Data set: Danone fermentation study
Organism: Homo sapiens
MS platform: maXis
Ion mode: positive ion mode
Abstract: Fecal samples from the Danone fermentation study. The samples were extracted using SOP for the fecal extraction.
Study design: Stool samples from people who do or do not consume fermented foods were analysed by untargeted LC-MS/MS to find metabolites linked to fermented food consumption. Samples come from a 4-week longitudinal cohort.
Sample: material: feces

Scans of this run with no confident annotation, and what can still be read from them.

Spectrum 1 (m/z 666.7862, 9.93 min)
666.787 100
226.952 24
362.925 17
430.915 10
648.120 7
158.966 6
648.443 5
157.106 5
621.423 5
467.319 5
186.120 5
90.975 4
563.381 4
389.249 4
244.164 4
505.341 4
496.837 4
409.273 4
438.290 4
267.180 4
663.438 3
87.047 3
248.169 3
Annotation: Reads as inorganic or metal-containing ion. A better scan would help confirm this.

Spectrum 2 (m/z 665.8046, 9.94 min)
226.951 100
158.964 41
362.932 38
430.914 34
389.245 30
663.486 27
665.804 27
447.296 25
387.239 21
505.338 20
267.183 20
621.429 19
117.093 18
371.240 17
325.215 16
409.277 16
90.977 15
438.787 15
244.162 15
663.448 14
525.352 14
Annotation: Reads as inorganic or metal-containing ion. A better scan would help confirm this.

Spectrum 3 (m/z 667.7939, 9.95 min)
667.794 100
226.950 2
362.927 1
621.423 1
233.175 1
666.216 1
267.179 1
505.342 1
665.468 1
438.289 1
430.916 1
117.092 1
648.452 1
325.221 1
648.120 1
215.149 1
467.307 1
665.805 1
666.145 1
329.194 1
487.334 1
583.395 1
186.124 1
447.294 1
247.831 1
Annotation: Reads as inorganic or metal-containing ion. A better scan would help confirm this.

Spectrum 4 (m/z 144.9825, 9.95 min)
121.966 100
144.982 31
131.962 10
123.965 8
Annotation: Reads as inorganic or metal-containing ion.

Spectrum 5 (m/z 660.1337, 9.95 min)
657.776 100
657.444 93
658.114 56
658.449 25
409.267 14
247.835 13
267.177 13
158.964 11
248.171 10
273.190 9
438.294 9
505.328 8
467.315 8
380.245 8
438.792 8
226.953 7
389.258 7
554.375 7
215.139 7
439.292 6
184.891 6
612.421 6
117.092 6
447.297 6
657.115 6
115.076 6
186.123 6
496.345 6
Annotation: Small ions: 117.092 C6H13O2+, 115.076 C6H11O2+.

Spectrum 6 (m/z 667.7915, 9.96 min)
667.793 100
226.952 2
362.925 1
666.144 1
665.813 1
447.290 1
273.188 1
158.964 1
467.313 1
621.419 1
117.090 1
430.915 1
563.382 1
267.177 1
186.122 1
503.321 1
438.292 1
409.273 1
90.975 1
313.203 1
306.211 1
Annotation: Reads as inorganic or metal-containing ion. A better scan would help confirm this.

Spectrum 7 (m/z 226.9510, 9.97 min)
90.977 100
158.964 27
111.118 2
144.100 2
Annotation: Likely salt cluster ion: C3HO4F3Na3+.

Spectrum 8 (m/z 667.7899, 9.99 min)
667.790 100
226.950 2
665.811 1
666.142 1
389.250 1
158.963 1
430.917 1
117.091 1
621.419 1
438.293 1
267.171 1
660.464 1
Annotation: Reads as inorganic or metal-containing ion. A better scan would help confirm this.

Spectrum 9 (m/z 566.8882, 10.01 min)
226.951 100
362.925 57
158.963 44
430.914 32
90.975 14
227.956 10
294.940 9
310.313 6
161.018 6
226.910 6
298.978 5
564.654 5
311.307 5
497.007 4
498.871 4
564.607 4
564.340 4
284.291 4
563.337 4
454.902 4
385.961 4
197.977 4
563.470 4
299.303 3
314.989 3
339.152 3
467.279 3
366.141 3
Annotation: Reads as inorganic or metal-containing ion.

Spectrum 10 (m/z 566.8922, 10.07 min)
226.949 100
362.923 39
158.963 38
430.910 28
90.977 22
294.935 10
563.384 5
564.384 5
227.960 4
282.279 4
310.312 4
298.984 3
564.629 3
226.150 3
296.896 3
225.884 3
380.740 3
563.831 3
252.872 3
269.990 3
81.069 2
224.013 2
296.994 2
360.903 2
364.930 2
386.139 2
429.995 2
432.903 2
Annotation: Reads as inorganic or metal-containing ion.

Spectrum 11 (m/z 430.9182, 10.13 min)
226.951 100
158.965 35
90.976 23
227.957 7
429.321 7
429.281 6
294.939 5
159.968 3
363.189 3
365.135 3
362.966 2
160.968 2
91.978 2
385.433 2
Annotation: Reads as inorganic or metal-containing ion.

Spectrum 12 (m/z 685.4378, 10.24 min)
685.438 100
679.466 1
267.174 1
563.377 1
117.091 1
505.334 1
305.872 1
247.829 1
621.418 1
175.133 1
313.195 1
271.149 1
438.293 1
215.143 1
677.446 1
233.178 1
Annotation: Ion formula probably C42H63NaO4P+. Another ion of the same compound would help confirm this.

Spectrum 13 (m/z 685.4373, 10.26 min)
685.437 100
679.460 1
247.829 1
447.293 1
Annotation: Ion formula probably C42H63NaO4P+. Another ion of the same compound would help confirm this.

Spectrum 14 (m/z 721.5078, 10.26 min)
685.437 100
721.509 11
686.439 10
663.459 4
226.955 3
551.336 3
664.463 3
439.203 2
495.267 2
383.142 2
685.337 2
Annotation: Ion formula probably C44H70N2O4P+. Another ion of the same compound would help confirm this. Much of the strong signal is not assigned to this ion.

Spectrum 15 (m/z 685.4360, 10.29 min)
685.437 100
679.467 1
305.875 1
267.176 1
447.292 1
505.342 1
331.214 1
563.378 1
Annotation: Ion formula probably C42H63NaO4P+. Another ion of the same compound would help confirm this.

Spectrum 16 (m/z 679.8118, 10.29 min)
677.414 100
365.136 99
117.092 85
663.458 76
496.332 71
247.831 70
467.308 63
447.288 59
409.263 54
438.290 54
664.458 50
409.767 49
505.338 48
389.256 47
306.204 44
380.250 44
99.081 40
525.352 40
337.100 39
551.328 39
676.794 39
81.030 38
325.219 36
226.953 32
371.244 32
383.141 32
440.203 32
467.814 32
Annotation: Small ions: 117.092 C6H13O2+, 99.081 C6H11O+.

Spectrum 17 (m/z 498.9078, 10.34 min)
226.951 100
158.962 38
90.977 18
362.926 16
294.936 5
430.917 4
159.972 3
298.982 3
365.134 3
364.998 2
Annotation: Reads as inorganic or metal-containing ion.

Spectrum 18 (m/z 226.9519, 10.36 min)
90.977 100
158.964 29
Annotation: Reads as inorganic or metal-containing ion.

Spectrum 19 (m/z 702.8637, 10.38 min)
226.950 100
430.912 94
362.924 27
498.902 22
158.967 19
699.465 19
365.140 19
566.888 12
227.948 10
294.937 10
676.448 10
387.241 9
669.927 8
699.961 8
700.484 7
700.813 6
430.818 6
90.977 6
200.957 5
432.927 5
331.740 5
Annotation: Likely salt cluster ion: C10H6O16F6Na9+.
